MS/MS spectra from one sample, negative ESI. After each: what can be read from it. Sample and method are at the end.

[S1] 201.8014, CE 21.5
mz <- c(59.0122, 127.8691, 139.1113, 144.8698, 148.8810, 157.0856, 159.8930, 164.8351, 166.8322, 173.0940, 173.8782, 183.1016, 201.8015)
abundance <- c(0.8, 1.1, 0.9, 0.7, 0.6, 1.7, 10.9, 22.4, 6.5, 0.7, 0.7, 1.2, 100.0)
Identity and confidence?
Likely inorganic or metal-containing ion. Observed at 1853 s.

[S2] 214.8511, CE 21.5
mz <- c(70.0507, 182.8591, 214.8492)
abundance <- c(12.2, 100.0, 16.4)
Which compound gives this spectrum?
Likely inorganic or metal-containing ion. A better scan would help confirm this. The spectrum may be mixed. Observed at 1853 s.

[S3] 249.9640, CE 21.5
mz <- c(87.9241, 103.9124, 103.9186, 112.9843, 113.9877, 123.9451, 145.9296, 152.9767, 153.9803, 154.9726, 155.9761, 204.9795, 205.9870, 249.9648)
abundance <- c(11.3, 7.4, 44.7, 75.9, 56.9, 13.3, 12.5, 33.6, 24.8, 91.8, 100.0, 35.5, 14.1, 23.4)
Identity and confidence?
Likely inorganic or metal-containing ion. The spectrum may be mixed. Observed at 1854 s.

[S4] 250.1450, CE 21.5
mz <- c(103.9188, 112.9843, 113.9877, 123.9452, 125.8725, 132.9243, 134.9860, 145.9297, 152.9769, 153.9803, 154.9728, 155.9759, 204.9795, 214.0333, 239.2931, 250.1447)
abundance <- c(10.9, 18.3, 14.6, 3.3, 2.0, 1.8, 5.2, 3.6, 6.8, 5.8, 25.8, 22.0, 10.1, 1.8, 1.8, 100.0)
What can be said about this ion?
Likely inorganic or metal-containing ion. The spectrum may be mixed. Observed at 1854 s.

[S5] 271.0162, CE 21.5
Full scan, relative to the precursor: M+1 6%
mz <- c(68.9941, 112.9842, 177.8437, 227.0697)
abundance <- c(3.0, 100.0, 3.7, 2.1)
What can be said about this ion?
Likely inorganic or metal-containing ion. A better scan would help confirm this. Observed at 1854 s.

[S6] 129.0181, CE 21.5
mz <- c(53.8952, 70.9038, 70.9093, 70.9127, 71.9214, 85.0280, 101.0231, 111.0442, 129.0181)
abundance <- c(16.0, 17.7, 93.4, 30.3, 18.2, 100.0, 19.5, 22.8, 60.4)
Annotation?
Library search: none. Formula: undetermined. Neutral losses: CO2 to 85.0280. The spectrum may be mixed. Observed at 1855 s.

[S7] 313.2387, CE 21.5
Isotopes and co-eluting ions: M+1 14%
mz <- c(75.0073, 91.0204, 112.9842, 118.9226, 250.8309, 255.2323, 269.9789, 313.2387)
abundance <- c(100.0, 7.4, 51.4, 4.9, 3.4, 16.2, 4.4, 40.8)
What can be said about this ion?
Likely formula C18H34O4 ([M-H]-, ion C18H33O4-). Much of the strong signal is not assigned to this ion. Observed at 1855 s.

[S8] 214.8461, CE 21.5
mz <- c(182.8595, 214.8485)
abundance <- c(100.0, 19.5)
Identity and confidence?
Likely inorganic or metal-containing ion. A better scan would help confirm this. The spectrum may be mixed. Observed at 1855 s.

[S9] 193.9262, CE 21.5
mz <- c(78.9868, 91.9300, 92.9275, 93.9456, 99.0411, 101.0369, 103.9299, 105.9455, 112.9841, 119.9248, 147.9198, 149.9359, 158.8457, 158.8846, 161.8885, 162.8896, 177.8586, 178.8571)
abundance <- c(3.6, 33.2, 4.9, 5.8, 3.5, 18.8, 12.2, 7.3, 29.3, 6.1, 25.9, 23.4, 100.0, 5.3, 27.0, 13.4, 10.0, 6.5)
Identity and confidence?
Likely inorganic or metal-containing ion. The spectrum may be mixed. Observed at 1855 s.

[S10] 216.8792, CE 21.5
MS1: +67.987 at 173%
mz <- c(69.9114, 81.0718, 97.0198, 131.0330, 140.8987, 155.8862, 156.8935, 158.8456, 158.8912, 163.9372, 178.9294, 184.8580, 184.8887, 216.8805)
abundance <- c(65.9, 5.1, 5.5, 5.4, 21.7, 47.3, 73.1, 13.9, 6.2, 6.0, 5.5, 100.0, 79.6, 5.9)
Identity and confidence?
Likely inorganic or metal-containing ion. Observed at 1855 s.

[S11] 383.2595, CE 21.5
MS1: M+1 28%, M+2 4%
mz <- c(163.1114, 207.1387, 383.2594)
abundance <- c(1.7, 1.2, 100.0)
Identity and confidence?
The ion is C25H35O3-. A better scan would help confirm this. Observed at 1856 s.

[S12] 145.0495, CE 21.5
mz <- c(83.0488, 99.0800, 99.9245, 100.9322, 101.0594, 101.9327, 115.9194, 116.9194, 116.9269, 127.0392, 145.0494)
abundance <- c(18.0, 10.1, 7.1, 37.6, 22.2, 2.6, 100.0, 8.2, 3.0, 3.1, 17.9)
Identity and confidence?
Likely inorganic or metal-containing ion. The spectrum may be mixed. Observed at 1856 s.

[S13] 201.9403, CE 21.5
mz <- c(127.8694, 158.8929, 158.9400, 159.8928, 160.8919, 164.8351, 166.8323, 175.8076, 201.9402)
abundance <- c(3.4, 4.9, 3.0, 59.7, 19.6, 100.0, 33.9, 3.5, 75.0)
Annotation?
Likely inorganic or metal-containing ion. The spectrum may be mixed. Observed at 1857 s.

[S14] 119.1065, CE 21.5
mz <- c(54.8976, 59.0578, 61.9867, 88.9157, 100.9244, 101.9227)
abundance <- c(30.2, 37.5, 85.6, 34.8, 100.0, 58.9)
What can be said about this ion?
Likely inorganic or metal-containing ion. A better scan would help confirm this. The spectrum may be mixed. Observed at 1857 s.

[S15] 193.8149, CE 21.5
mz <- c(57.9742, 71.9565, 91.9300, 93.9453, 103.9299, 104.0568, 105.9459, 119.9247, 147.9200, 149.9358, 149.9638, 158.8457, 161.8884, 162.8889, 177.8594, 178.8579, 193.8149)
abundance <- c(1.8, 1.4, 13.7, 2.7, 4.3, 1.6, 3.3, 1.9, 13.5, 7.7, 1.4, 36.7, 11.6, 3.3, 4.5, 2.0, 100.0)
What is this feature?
Likely inorganic or metal-containing ion. The spectrum may be mixed. Observed at 1858 s.

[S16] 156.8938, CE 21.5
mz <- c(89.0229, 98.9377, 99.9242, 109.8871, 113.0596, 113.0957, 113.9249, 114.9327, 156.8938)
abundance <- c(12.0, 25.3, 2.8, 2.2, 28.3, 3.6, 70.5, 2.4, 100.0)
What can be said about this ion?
Likely inorganic or metal-containing ion. The spectrum may be mixed. Observed at 1859 s.

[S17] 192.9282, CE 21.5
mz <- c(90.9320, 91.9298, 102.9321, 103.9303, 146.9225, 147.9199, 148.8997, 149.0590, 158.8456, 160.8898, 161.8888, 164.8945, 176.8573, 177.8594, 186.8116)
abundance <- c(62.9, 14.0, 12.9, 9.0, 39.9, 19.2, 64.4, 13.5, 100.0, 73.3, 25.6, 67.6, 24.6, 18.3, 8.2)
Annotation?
Likely inorganic or metal-containing ion. The spectrum may be mixed. Observed at 1859 s.

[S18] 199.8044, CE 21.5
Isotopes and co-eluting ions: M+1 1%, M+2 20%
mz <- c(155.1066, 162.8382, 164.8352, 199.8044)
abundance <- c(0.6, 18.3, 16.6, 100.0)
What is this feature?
Likely inorganic or metal-containing ion. A better scan would help confirm this. Observed at 1859 s.

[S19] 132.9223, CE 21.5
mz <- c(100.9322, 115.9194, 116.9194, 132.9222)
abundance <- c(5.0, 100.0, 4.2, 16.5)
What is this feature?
Likely inorganic or metal-containing ion. A better scan would help confirm this. Observed at 1859 s.

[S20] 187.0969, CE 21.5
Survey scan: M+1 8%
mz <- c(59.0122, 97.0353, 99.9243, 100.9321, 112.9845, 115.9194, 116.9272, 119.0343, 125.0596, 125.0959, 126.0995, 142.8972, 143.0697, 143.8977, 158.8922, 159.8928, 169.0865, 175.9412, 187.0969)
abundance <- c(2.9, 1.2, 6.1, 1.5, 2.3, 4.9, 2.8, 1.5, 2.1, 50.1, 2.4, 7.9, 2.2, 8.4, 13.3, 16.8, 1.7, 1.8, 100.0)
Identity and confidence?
Likely inorganic or metal-containing ion. A better scan would help confirm this. Observed at 1859 s.

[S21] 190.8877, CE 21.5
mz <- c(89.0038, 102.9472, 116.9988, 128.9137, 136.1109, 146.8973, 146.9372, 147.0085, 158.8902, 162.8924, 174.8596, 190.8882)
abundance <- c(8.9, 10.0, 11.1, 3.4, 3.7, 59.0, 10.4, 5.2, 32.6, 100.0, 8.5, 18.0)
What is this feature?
Likely inorganic or metal-containing ion. The spectrum may be mixed. Observed at 1860 s.

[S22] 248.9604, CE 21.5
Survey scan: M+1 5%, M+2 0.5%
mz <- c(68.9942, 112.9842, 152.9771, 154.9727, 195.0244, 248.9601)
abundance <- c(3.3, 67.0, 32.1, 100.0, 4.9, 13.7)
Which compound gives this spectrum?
Likely inorganic or metal-containing ion. Observed at 1861 s.

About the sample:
Organism or sample type: Solanum lycopersicum
MS platform: Thermo Q Exactive Plus Orbitrap
Method: C30 reversed phase, negative mode
Material: roots
Strain: Moneymaker
Treatment: hypoxia (48 h waterlogging)
Extract: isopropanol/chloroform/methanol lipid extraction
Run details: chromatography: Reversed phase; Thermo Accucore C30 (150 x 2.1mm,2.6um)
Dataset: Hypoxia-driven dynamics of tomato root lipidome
